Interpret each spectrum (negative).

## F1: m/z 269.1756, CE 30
[59.0138, 0.44 (C2H3O2-); 85.0745, 0.35; 269.1768, 1.00 (C15H25O4- (precursor))]
Annotation?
Composition C15H25O4-; not identified further. A better scan would help confirm this. (p = 0.95) The spectrum may be mixed. Observed at 459 s.

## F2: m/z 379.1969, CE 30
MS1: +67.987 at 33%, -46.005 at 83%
[57.0348, 0.97 (C3H5O-); 70.8883, 1.00; 97.0661, 0.94 (C6H9O-); 133.8320, 0.89]
Identity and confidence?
Tentative composition C17H31O9-. A better scan would help confirm this. (p = 0.88). Observed at 459 s.

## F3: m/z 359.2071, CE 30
[53.0249, 0.10; 59.0138, 1.00 (C2H3O2-); 82.9560, 0.11; 87.0086, 0.25 (C3H3O3-)]
Identity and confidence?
Tentative composition C18H31O7-. (p = 0.90) The spectrum may be mixed. Observed at 459 s.

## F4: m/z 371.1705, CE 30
[59.0138, 1.00 (C2H3O2-); 98.0398, 0.21; 187.1713, 0.21 (C11H23O2-)]
What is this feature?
Tentative composition C18H27O8-. (p = 0.87) The spectrum may be mixed. Observed at 459 s.

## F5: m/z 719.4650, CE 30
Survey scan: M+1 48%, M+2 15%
[99.8586, 0.14; 167.0112, 0.14 (C4H8O5P-); 267.2320, 1.00 (C17H31O2-); 301.2186, 0.92]
What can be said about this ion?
Ion C41H68O8P-, likely [M-H]- of C41H69O8P; structure open. (p = 0.72). Observed at 459 s.
Candidates for C41H69O8P [M-H]-, with the chance of each: CCC=CCC=CCC=CCC=CCC=CCCCC(=O)OC(COC(=O)CCCCCCCC=CCCCCCCC)COP(=O)(O)OC (26%); other (74%)

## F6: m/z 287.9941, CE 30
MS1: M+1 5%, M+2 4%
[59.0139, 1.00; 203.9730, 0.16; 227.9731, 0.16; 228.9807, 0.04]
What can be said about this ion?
Mass differences fit C2H4O2 to 227.9731. Tentative formulas, best first: C8H8N3O5P2- (score 0.64, explains 100%). The first would be C8H9N3O5P2 as [M-H]-. Under C8H8N3O5P2-: assigned ions: 227.9731 C6H4N3O3P2-, 203.9730 C4H4N3O3P2-, 59.0139 C2H3O2-. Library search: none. Observed at 460 s.

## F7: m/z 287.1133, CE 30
[57.0344, 0.05 (C3H5O-); 59.0138, 1.00 (C2H3O2-); 87.0087, 0.09 (C3H3O3-); 113.0602, 0.05 (C6H9O2-); 144.9267, 0.04; 203.9733, 0.12; 227.9737, 0.13; 287.1143, 0.09 (C13H19O7- (precursor))]
Annotation?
Tentative composition C13H19O7-. (p = 0.56) The spectrum may be mixed. Observed at 460 s.

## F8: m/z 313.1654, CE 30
[59.0138, 1.00 (C2H3O2-); 73.0295, 0.21 (C3H5O2-); 91.0222, 0.18]
What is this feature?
Tentative composition C16H25O6-. A better scan would help confirm this. (p = 0.89) The spectrum may be mixed. Observed at 460 s.

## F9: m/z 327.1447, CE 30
[59.0138, 1.00 (C2H3O2-); 77.0968, 0.42; 113.0609, 0.63 (C6H9O2-); 166.0794, 0.40 (C13H10-•); 187.1664, 0.47; 327.1458, 0.81 (C16H23O7- (precursor))]
What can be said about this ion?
Tentative composition C16H23O7-. A better scan would help confirm this. (p = 0.74) The spectrum may be mixed. Observed at 460 s.

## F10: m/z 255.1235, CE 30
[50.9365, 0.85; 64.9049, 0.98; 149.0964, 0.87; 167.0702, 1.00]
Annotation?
Tentative composition C13H19O5-. The spectrum may be mixed. Observed at 460 s.

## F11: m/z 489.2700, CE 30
[59.0140, 1.00 (C2H3O2-); 87.0087, 0.63 (C3H3O3-); 375.9717, 0.35; 489.2773, 0.38]
Which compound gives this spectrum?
Tentative composition C24H41O10-. A better scan would help confirm this. (p = 0.81) The spectrum may be mixed. Observed at 460 s.

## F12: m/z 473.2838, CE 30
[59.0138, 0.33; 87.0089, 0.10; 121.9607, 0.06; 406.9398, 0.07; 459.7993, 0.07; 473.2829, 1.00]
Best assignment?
Tentative formulas, best first: C27H41N2O3S- (score 0.11, explains 54%). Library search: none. The spectrum may be mixed. Observed at 461 s.

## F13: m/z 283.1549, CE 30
[57.0345, 0.75 (C3H5O-); 99.0451, 0.93 (C5H7O2-); 154.1349, 0.66; 216.0744, 0.60; 239.1644, 0.99 (C14H23O3-); 239.1991, 0.62; 283.1567, 1.00 (C15H23O5- (precursor))]
Identity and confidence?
Ion C15H23O5-, likely [M-H]- of C15H24O5; structure open. A better scan would help confirm this. (p = 0.79) The spectrum may be mixed. Observed at 461 s.

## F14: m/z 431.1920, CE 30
[59.0138, 1.00 (C2H3O2-); 87.0087, 0.52 (C3H3O3-); 97.0656, 0.23 (C6H9O-); 114.0780, 0.16; 126.8998, 0.18]
Annotation?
Tentative composition C20H31O10-. (p = 0.83) The spectrum may be mixed. Observed at 461 s.

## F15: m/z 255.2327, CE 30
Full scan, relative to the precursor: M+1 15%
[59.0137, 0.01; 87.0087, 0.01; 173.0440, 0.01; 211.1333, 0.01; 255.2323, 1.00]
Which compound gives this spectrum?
Composition C16H31O2-; not identified further. Observed at 461 s.

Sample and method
Species: Caenorhabditis elegans
Instrument: Thermo Orbitrap ID-X Tribrid
Material: whole worms (day 1 adults)
Method: negative mode lipidomics, C18
Medium: NGM plates with OP50, 51 mM NaCl
Genotype: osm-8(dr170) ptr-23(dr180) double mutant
Time: day 1 adult
Sample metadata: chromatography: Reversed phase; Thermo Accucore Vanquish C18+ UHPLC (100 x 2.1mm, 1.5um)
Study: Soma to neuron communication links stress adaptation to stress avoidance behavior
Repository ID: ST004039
